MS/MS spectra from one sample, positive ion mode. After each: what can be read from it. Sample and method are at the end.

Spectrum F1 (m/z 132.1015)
120.0237 : 0.542
115.0754 : 0.076 C6H11O2+ loss of NH3
114.0914 : 0.592 C6H12NO+ loss of H2O
88.0757 : 1.000 C4H10NO+ loss of C2H4O
ID: Ion C6H14NO2+, likely [M+H]+ of C6H13NO2; structure open. Eluted at 9.2 min.
Possible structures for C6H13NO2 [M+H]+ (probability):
21% 4-(2-Hydroxyethyl)morpholine, OCCN1CCOCC1
79% none of these

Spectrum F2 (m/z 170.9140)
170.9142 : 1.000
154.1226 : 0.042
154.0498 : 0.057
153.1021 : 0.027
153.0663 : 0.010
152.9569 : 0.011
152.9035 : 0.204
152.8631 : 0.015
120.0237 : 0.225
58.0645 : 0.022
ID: Mass differences fit H2O to 152.9035. Eluted at 10.2 min.

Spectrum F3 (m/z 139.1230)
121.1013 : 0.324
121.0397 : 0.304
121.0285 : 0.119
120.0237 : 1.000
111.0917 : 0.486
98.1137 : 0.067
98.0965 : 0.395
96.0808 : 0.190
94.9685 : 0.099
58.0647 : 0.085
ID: Ion formula probably C8H15N2+. Much of the strong signal is not assigned to this ion. Eluted at 11.1 min.

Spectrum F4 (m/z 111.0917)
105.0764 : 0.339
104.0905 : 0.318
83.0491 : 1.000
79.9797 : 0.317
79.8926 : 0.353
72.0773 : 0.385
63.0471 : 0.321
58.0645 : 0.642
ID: Ion formula probably C6H11N2+. Much of the strong signal is not assigned to this ion. Eluted at 10.9 min.

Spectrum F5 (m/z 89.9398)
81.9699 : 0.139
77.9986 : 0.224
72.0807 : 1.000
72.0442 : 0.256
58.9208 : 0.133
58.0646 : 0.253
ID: No confident match or formula. Eluted at 10.6 min.

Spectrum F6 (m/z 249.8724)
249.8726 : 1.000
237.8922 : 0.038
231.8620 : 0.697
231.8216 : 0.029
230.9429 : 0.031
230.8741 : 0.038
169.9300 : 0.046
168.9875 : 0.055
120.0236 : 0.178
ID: Reads as inorganic or metal-containing ion. Eluted at 9.3 min.

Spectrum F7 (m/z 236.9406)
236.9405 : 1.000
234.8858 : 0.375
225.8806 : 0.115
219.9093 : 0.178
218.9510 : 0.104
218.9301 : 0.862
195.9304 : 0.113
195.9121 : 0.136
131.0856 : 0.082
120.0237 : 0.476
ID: Reads as inorganic or metal-containing ion. Eluted at 10.2 min.

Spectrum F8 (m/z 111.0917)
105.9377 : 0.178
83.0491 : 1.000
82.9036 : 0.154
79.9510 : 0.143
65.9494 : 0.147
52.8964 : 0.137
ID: Ion formula C6H11N2+; adduct and structure open. Much of the strong signal is not assigned to this ion. Eluted at 9.8 min.

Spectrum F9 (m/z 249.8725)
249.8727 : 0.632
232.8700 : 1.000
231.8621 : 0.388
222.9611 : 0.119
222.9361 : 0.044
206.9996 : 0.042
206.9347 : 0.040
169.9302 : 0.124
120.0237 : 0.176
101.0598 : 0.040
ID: Reads as inorganic or metal-containing ion. Eluted at 10.7 min.

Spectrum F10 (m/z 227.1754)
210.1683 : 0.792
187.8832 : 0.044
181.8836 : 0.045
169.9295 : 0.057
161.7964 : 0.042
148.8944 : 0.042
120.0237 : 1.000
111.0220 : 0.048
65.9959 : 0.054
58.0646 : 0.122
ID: Ion formula C12H23N2O2+; adduct and structure open. Another ion of the same compound would help confirm this. Much of the strong signal is not assigned to this ion. Eluted at 10.7 min.

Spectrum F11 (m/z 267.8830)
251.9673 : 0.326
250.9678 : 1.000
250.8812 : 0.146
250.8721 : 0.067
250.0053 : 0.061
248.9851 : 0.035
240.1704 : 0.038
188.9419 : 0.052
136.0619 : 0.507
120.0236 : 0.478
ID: Reads as inorganic or metal-containing ion. Eluted at 9.4 min.

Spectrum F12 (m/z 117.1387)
106.0436 : 0.047
100.9756 : 0.043
100.1121 : 1.000 C6H14N+ loss of NH3
99.1266 : 0.044
99.0998 : 0.201
90.0405 : 0.050
81.9660 : 0.055
68.9357 : 0.042
58.0647 : 0.065 C3H8N+ loss of C3H9N
52.0513 : 0.044
ID: Ion C6H17N2+, likely [M+H]+ of C6H16N2; structure open. Eluted at 10.1 min.
Possible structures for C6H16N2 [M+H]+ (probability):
8% 1,6-Hexanediamine, NCCCCCCN
4% n1-Methylpentane-1,5-diamine, CNCCCCCN
4% N'-propylpropane-1,3-diamine, CCCNCCCN
84% none of these

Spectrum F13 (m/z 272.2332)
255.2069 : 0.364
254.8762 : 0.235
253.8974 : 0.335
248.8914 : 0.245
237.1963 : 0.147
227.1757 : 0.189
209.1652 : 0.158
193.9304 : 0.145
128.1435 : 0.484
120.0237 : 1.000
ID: Mass differences fit NH3 to 255.2069, H2O + NH3 to 237.1963, C2H7N to 227.1757. By mass alone: 128.1435 C8H18N+. Eluted at 10.8 min.

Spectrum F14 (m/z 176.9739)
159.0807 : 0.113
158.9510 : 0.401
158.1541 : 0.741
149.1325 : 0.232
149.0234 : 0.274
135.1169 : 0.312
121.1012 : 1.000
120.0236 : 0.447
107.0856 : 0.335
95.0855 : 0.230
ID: No confident match or formula. Eluted at 9.6 min.

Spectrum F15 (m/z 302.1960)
284.8848 : 0.110
275.0451 : 0.203
246.1344 : 0.098 C11H20NO5+ loss of C4H8
241.1437 : 0.268 C13H21O4+ loss of C2H7NO
203.9829 : 0.121
202.1075 : 1.000 C9H16NO4+
184.1696 : 0.316 C11H22NO+
162.0761 : 0.176 C6H12NO4+
123.1169 : 1.000 C9H15+
120.0237 : 0.246
ID: Ion C15H28NO5+, likely [M+H]+ of C15H27NO5; structure open. Likely class: Fatty Acyls. Eluted at 11.0 min.
Possible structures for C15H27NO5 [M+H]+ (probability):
15% CC1(C)CC(OC(=O)CCC(=O)O)CC(C)(C)N1CCO
8% CC1(C)CC(O)CC(C)(C)N1CCOC(=O)CCC(=O)O
4% CCON1C(C)(C)CC(OC(=O)CCC(=O)O)CC1(C)C
4% CC(O)N1C(C)(C)CC(OC(=O)CCC(=O)O)CC1(C)C
69% none of these

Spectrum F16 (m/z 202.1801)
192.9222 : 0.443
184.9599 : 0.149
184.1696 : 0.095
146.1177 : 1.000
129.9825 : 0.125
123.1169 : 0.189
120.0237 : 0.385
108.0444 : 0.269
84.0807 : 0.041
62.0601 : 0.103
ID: Ion formula probably C11H24NO2+. The call may need more than this one scan. Eluted at 9.4 min.

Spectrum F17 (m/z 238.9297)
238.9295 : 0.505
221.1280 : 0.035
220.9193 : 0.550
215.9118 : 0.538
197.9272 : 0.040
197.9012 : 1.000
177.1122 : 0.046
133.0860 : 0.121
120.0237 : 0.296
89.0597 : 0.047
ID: Reads as inorganic or metal-containing ion. Eluted at 10.0 min.

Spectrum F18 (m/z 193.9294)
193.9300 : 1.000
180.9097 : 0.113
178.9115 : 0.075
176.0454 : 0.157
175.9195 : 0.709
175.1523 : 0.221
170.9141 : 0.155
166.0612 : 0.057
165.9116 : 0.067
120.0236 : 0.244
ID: Likely iron adduct ion: FeC3H5NO3Cl+. Eluted at 8.9 min.

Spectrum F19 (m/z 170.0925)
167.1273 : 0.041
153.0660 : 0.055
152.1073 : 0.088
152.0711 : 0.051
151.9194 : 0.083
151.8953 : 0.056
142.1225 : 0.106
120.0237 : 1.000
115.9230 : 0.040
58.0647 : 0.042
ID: Ion C7H12N3O2+, likely [M+H]+ of C7H11N3O2; structure open. Much of the strong signal is not assigned to this ion. Eluted at 10.3 min.

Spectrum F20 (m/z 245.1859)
228.1789 : 0.582
227.9580 : 0.078
227.1756 : 0.571 C12H23N2O2+ loss of H2O
211.1522 : 0.063
210.1684 : 0.986
209.1650 : 1.000 C12H21N2O+ loss of 2 H2O
120.0236 : 0.116
117.1387 : 0.119 C6H17N2+
101.1155 : 0.067
100.1121 : 0.213 C6H14N+
ID: Ion formula probably C12H25N2O3+. Eluted at 10.4 min.
Possible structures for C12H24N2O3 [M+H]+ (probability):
16% 6-(6-aminohexylamino)-6-oxohexanoic acid, NCCCCCCNC(=O)CCCCC(=O)O (in silico)
84% none of these

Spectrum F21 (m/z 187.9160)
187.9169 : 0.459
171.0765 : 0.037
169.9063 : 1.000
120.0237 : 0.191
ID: Reads as inorganic or metal-containing ion. Eluted at 9.1 min.

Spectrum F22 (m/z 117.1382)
100.1120 : 1.000 C6H14N+ loss of NH3
99.0997 : 0.484
98.0964 : 0.105
ID: Ion C6H17N2+, likely [M+H]+ of C6H16N2; structure open. Likely class: Organonitrogen compounds. Eluted at 9.1 min.
Possible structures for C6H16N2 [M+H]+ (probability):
8% 1,6-Hexanediamine, NCCCCCCN
4% n1-Methylpentane-1,5-diamine, CNCCCCCN
4% N'-propylpropane-1,3-diamine, CCCNCCCN
84% none of these

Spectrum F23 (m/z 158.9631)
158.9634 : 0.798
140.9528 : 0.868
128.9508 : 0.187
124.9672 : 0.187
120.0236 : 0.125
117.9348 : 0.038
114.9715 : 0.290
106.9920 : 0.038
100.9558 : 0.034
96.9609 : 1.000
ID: Reads as inorganic or metal-containing ion. Eluted at 8.9 min.

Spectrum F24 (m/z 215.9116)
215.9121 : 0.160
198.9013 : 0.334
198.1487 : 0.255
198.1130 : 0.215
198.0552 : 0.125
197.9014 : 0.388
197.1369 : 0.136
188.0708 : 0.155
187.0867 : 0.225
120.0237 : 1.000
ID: Reads as inorganic or metal-containing ion. This scan alone may not settle the call. Eluted at 10.3 min.

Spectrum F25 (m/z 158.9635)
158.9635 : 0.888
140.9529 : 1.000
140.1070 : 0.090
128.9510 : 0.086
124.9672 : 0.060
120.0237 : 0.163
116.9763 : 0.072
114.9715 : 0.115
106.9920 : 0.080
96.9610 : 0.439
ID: Reads as inorganic or metal-containing ion. Eluted at 11.0 min.

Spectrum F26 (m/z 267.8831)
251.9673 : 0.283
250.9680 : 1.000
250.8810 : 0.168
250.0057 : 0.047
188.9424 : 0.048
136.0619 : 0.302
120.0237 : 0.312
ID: Reads as inorganic or metal-containing ion. Eluted at 10.4 min.

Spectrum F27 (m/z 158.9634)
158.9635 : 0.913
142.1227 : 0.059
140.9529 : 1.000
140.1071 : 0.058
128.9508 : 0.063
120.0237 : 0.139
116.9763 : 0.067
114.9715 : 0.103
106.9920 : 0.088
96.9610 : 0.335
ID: Reads as inorganic or metal-containing ion. This scan alone may not settle the call. Eluted at 9.9 min.

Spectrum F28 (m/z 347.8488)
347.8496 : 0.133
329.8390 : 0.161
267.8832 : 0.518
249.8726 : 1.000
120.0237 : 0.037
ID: Reads as inorganic or metal-containing ion. Eluted at 9.9 min.

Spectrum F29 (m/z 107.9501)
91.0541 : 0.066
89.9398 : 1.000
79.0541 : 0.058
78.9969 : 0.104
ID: Mass differences fit H2O to 89.9398. Eluted at 9.0 min.

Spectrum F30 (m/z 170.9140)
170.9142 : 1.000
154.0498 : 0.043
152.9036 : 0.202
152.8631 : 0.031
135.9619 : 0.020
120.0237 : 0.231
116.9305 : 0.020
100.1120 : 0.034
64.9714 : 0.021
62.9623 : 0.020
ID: Reads as inorganic or metal-containing ion. This scan alone may not settle the call. Eluted at 11.3 min.

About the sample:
Source given for the study: environmental samples
MS platform: LTQ Orbitrap Velos Pro
Preparation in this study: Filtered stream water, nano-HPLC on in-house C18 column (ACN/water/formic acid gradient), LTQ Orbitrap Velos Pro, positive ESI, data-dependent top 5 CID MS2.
Sample metadata: setting: East Elk stream; health: hydraulic fracturing unimpacted; treatment: DBNPA biocide; microcosm type: biotic; time: day 7; material: stream water
Title: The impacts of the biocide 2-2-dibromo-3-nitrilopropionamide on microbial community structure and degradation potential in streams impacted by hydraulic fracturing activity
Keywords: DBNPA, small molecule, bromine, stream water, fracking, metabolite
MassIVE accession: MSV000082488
